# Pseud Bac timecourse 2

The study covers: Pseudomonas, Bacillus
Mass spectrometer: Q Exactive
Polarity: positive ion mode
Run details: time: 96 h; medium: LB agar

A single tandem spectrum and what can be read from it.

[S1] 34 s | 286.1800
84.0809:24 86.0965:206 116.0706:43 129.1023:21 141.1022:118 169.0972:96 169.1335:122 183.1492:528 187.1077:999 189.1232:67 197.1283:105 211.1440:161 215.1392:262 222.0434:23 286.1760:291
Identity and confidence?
Low-mass fragments fit 86.0965 C5H12N+. Commonly read as 86.0965 (leucine or isoleucine immonium), though other structures fit.
